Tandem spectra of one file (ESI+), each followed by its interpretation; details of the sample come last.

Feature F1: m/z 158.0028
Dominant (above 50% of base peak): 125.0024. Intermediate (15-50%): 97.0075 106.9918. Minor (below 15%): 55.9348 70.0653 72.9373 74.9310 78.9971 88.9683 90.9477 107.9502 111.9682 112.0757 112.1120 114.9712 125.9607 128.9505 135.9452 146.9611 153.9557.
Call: Likely inorganic or metal-containing ion. A better scan would help confirm this. Elutes at 0.7 min.

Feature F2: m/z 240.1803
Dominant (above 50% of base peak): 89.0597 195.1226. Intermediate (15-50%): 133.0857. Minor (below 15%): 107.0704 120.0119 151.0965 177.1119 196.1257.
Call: [M+NH4]+ of C10H22O5, probably 3,6,9,12-Tetraoxatetradecan-1-ol, CCOCCOCCOCCOCCO. Elutes at 0.6 min.
Structure candidates for C10H22O5 [M+NH4]+, most likely first: 3,6,9,12-Tetraoxatetradecan-1-ol, CCOCCOCCOCCOCCO: 0.73; not listed: 0.27
Peak formulas, by exact mass: 195.1226 = C8H19O5+ (C2H7N lost); 177.1119 = C8H17O4+ (C2H9NO lost); 107.0704 = C4H11O3+ (piece *OCCOCCO); 89.0597 = C4H9O2+

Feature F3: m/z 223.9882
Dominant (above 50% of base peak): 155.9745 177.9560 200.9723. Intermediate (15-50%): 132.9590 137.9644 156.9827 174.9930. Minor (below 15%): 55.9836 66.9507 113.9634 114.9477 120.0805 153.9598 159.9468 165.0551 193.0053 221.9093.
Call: Likely inorganic or metal-containing ion. Elutes at 0.7 min.

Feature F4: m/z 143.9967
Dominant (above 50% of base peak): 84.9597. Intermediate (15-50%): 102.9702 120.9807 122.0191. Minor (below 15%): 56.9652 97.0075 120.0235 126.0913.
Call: Likely inorganic or metal-containing ion. Elutes at 0.7 min.

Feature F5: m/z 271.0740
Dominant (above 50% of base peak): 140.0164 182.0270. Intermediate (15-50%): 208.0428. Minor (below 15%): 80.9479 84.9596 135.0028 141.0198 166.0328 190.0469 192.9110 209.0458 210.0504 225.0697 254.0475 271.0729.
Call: [M+H]+ of C11H14N2O4S, probably 3-(Cystein-S-yl)paracetamol, CC(=O)Nc1ccc(O)c(SCC(N)C(=O)O)c1. Elutes at 0.6 min.
Structure candidates for C11H14N2O4S [M+H]+, most likely first: 3-(Cystein-S-yl)paracetamol, CC(=O)Nc1ccc(O)c(SCC(N)C(=O)O)c1: 0.76; not listed: 0.24
Peak formulas, by exact mass: 271.0729 = precursor; 208.0428 = C10H10NO2S+ (CH5NO2 lost); 182.0270 = C8H8NO2S+ (piece *Sc1cc(NC(C)=O)ccc1O); 166.0328 = C8H8NOS+; 140.0164 = C6H6NOS+

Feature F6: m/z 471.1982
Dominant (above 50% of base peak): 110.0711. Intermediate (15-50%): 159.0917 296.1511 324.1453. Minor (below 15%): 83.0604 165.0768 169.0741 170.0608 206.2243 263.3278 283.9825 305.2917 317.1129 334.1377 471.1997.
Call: Likely NC(Cc1cnc[nH]1)C(=O)NC(Cc1c[nH]c2ccccc12)C(=O)NC(CCC(=O)O)C(=O)O or a close isomer (C22H26N6O6, [M+H]+). Elutes at 0.7 min.
Structure candidates for C22H26N6O6 [M+H]+, most likely first: NC(Cc1cnc[nH]1)C(=O)NC(Cc1c[nH]c2ccccc12)C(=O)NC(CCC(=O)O)C(=O)O: 0.76; not listed: 0.24
Peak formulas, by exact mass: 471.1997 = precursor; 324.1453 = C17H18N5O2+; 317.1129 = C16H17N2O5+; 296.1511 = C16H18N5O+; 170.0608 = C11H8NO+; 165.0768 = C7H9N4O+; 159.0917 = C10H11N2+; 110.0711 = C5H8N3+

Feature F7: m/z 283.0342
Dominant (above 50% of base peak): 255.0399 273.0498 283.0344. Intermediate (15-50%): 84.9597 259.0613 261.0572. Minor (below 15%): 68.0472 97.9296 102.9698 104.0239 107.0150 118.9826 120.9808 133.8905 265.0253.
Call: Reads as calcium adduct ion (CaC8H11N4O5+). Elutes at 0.8 min.

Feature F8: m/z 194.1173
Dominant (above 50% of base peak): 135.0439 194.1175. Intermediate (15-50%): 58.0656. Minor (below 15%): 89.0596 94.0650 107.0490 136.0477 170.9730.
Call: [M]+ of C11H16NO2; a weak lead is (4-carboxyphenyl)methyl-trimethylazanium, C[N+](C)(C)Cc1ccc(C(=O)O)cc1 or something close to it. Elutes at 0.6 min.
Structure candidates for C11H16NO2 [M]+, most likely first: (4-carboxyphenyl)methyl-trimethylazanium, C[N+](C)(C)Cc1ccc(C(=O)O)cc1: 0.35; (3-carboxyphenyl)methyl-trimethylazanium, C[N+](C)(C)Cc1cccc(C(=O)O)c1: 0.06; not listed: 0.59
Peak formulas, by exact mass: 194.1175 = precursor; 135.0439 = C8H7O2+ (C3H9N lost); 107.0490 = C7H7O+ (C4H9NO lost); 94.0650 = C6H8N+; 58.0656 = C3H8N+

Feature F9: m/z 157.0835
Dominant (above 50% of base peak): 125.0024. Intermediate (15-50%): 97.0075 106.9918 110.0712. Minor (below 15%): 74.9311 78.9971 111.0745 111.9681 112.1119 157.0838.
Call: The ion is C6H14NaO3+. Another ion of the same compound would help confirm this. Some main peaks are unassigned, so the spectrum may be mixed. Elutes at 0.6 min.

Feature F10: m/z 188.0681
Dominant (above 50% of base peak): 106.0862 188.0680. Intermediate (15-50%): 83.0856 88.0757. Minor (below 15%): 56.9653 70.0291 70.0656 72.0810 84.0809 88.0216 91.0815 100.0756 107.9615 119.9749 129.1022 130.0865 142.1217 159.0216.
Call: The ion is C9H11NNaO2+. Another ion of the same compound would help confirm this. Elutes at 0.6 min.

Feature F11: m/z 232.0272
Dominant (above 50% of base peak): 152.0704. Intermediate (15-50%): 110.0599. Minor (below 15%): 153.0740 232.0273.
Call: [M+H]+ of C8H9NO5S; best candidate, uncertain: Paracetamol sulfate, CC(=O)Nc1ccc(OS(=O)(=O)O)cc1. Elutes at 0.7 min.
Structure candidates for C8H9NO5S [M+H]+, most likely first: Paracetamol sulfate, CC(=O)Nc1ccc(OS(=O)(=O)O)cc1: 0.59; not listed: 0.41
Peak formulas, by exact mass: 232.0273 = precursor; 152.0704 = C8H10NO2+ (SO3 lost); 110.0599 = C6H8NO+

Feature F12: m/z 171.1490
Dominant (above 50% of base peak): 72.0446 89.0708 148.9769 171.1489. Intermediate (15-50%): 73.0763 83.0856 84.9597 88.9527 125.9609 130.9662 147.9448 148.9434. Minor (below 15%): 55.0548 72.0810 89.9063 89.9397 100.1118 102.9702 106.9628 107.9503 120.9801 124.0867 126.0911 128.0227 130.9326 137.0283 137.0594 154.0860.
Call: Likely formula C9H18N2O ([M+H]+, ion C9H19N2O+). Elutes at 0.6 min.

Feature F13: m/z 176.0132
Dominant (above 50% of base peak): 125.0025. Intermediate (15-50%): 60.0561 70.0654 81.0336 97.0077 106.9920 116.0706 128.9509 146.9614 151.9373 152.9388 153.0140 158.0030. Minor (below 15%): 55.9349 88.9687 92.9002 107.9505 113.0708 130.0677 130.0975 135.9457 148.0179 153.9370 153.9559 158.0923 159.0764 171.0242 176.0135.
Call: Likely inorganic or metal-containing ion. A better scan would help confirm this. Elutes at 0.8 min.

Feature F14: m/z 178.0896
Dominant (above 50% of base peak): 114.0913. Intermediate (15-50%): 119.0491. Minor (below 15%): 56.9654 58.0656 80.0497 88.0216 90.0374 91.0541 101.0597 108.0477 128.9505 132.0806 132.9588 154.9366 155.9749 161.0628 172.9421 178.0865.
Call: Tentative composition C7H16NO2S+. The call may need more than this one scan. Elutes at 0.7 min.
Peak formulas, by exact mass: 114.0913 = C6H12NO+ (CH4OS lost); 91.0541 = C7H7+ (H9NO2S lost); 90.0374 = C3H8NS+ (C4H8O2 lost); 88.0216 = C3H6NS+ (C4H10O2 lost); 58.0656 = C3H8N+

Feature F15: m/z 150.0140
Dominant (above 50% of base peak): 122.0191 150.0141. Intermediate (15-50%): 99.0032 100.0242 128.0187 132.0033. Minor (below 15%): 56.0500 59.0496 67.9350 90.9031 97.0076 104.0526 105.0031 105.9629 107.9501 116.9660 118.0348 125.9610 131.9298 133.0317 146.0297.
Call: Precursor loses H2O to 132.0033, CO to 122.0191. Elutes at 0.7 min.

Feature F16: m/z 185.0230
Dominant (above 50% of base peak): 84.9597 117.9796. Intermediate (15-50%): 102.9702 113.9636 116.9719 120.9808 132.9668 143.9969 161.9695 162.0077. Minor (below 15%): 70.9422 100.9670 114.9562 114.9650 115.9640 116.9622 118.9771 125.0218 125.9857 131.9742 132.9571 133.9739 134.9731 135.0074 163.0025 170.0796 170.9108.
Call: Likely inorganic or metal-containing ion. Elutes at 0.7 min.

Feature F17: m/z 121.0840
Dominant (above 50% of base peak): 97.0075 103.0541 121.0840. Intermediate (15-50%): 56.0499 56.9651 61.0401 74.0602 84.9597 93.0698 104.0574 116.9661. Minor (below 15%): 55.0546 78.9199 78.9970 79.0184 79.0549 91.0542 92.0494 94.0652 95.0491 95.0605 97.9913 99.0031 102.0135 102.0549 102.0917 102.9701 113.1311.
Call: Small ions: 74.0602 C3H8NO+. Elutes at 0.6 min.

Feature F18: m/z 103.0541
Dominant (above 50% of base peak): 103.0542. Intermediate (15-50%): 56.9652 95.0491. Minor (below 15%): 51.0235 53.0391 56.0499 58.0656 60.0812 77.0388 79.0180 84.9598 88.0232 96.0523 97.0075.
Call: The ion is C8H7+. May be an in-source fragment. Elutes at 0.6 min.

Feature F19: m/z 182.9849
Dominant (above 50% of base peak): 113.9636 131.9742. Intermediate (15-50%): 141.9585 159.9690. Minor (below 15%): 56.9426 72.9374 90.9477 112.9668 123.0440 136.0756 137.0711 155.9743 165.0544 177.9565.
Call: Likely inorganic or metal-containing ion. Elutes at 0.6 min.

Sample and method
Sample origin: Homo sapiens
Mass spectrometer: Q Exactive
Study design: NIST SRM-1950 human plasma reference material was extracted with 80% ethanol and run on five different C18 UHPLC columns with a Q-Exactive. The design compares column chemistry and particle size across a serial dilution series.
Material: serum (NIST SRM 1950)
Extract: 80% ethanol
Dose: dilution factor 1
Method: Kinetex 2.6 um C18
Data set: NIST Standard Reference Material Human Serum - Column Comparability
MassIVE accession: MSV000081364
